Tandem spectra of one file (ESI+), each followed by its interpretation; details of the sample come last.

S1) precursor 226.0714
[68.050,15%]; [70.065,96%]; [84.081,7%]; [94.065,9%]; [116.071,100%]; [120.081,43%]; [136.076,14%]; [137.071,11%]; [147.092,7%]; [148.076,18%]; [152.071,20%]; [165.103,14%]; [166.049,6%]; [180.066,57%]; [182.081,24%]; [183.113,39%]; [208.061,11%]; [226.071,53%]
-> Ion C10H12NO5+, likely [M+H]+ of C10H11NO5; structure open. Likely class: Carboxylic acids and derivatives. (p = 0.89). tR 52 s.
Annotated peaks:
- 68.050 = C4H6N+
- 70.065 = C4H8N+
- 94.065 = C6H8N+
- 120.081 = C8H10N+
- 136.076 = C8H10NO+ loss of C2H2O4
- 148.076 = C9H10NO+ loss of CH2O4
- 152.071 = C8H10NO2+ loss of C2H2O3
- 166.049 = C8H8NO3+ loss of C2H4O2
- 180.066 = C9H10NO3+ loss of CH2O2
- 182.081 = C9H12NO3+ loss of CO2
- 208.061 = C10H10NO4+ loss of H2O
- 226.071 = C10H12NO5+ (precursor)

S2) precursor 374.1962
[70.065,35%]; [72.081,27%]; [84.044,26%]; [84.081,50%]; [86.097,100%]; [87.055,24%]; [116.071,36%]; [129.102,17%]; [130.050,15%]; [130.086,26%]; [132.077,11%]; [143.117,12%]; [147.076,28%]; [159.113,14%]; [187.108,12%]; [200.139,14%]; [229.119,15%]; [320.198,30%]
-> Small ions: 147.076 C5H11N2O3+, 130.050 C5H8NO3+, 116.071 C5H10NO2+, 87.055 C3H7N2O+, 86.097 C5H12N+, 84.081 C5H10N+, 84.044 C4H6NO+, 72.081 C4H10N+, 70.065 C4H8N+. Often a marker: 86.097 (leucine or isoleucine immonium), 84.081 (lysine or pipecolate immonium), 84.044 (glutamate or glutamine fragment); isomers are possible. tR 45 s.

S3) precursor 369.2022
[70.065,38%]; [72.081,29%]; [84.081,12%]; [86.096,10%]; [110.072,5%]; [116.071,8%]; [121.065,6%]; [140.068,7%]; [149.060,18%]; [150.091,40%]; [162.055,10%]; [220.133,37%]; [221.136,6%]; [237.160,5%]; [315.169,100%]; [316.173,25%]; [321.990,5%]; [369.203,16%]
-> Candidate ion formulas, none certain: C18H29N2O6+, score 0.62. Top candidate: [M+H]+ of C18H28N2O6. Under C18H29N2O6+: main product ions: 315.169 C18H23N2O3+, 237.160 C13H21N2O2+, 220.133 C13H18NO2+, 162.055 C9H8NO2+, 150.091 C9H12NO+, 149.060 C9H9O2+, 121.065 C8H9O+, 116.071 C5H10NO2+, 86.096 C5H12N+, 84.081 C5H10N+, 72.081 C4H10N+, 70.065 C4H8N+. Mass differences fit 3 H2O to 315.169. tR 61 s.

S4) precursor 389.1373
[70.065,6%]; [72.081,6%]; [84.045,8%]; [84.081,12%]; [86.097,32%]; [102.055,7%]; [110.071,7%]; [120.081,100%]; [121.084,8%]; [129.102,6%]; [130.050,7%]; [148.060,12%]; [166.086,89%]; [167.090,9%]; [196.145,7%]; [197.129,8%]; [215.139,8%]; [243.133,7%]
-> Candidate ion formulas, none certain: C16H25N2O7S+, score 0.15. Small ions: 130.050 C5H8NO3+, 120.081 C8H10N+, 102.055 C4H8NO2+, 86.097 C5H12N+, 84.081 C5H10N+, 84.045 C4H6NO+, 72.081 C4H10N+, 70.065 C4H8N+. Often a marker: 120.081 (phenylalanine immonium), 86.097 (leucine or isoleucine immonium); isomers are possible. tR 33 s.

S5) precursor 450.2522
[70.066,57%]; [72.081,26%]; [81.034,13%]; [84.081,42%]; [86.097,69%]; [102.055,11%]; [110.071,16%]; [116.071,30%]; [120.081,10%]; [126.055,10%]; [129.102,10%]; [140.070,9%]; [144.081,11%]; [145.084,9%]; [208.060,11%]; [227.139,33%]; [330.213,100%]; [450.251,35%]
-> Small ions: 144.081 C10H10N+, 120.081 C8H10N+, 116.071 C5H10NO2+, 102.055 C4H8NO2+, 86.097 C5H12N+, 84.081 C5H10N+, 72.081 C4H10N+, 70.066 C4H8N+. Often a marker: 86.097 (leucine or isoleucine immonium), 84.081 (lysine or pipecolate immonium), 70.066 (proline immonium); isomers are possible. tR 51 s.

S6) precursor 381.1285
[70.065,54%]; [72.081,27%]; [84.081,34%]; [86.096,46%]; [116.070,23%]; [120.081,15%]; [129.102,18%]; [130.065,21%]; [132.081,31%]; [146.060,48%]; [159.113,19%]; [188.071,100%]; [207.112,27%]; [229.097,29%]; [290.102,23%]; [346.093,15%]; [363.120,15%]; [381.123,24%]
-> Tentative composition C17H21N2O8+. (p = 0.53). tR 55 s.
Annotated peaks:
- 70.065 = C4H8N+
- 72.081 = C4H10N+
- 84.081 = C5H10N+
- 86.096 = C5H12N+
- 116.070 = C5H10NO2+
- 120.081 = C8H10N+
- 129.102 = C6H13N2O+
- 130.065 = C9H8N+
- 132.081 = C9H10N+
- 146.060 = C9H8NO+
- 159.113 = C7H15N2O2+
- 188.071 = C11H10NO2+
- 207.112 = C11H15N2O2+
- 229.097 = C13H13N2O2+
- 290.102 = C15H16NO5+ loss of C2H5NO3
- 346.093 = C17H16NO7+ loss of H2O + NH3
- 363.120 = C17H19N2O7+ loss of H2O

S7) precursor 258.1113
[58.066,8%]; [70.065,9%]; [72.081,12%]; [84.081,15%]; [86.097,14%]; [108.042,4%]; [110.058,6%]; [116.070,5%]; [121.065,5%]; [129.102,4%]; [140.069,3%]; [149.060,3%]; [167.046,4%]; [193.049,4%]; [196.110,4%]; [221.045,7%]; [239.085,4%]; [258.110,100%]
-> Ion C13H17NNaO3+, likely [M+Na]+ of C13H17NO3; structure open. Another ion of the same compound would help confirm this. (p = 0.71). tR 60 s.
Annotated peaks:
- 58.066 = C3H8N+
- 70.065 = C4H8N+
- 72.081 = C4H10N+
- 84.081 = C5H10N+
- 86.097 = C5H12N+
- 108.042 = C4H7NNaO+
- 110.058 = C4H9NNaO+
- 116.070 = C5H10NO2+
- 121.065 = C8H9O+
- 140.069 = C5H11NNaO2+
- 149.060 = C9H9O2+
- 167.046 = C10H8NaO+ loss of C3H9NO2
- 196.110 = C12H15NNa+ loss of CH2O3
- 258.110 = C13H17NNaO3+ (precursor)

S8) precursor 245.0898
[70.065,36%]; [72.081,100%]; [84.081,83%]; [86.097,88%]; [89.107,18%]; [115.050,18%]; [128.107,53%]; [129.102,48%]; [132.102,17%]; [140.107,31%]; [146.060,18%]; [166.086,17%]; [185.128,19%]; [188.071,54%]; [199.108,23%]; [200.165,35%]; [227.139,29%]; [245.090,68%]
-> [M+Na]+ of C11H14N2O3; probably Glycyl-phenylalanine, NCC(=O)NC(Cc1ccccc1)C(=O)O or a near isomer. Likely class: Carboxylic acids and derivatives. Another ion of the same compound would help confirm this. (p = 0.87). tR 56 s.
Annotated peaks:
- 70.065 = C4H8N+
- 72.081 = C4H10N+
- 84.081 = C5H10N+
- 86.097 = C5H12N+
- 115.050 = C4H7N2O2+
- 140.107 = C8H14NO+
- 146.060 = C9H8NO+ loss of C2H6NNaO2
- 166.086 = C9H12NO2+ loss of C2H2NNaO
- 188.071 = C11H10NO2+ loss of H4NNaO
- 245.090 = C11H14N2NaO3+ (precursor)

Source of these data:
Source: Mus musculus
Mass spectrometer: Q Exactive
Study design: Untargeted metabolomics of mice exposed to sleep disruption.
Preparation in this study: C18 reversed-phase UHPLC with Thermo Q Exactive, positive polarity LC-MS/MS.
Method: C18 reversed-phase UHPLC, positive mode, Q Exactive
Strain: C57BL/6N
Treatment: sleep disruption (group not specified)
Dataset: ONR MouseStudy
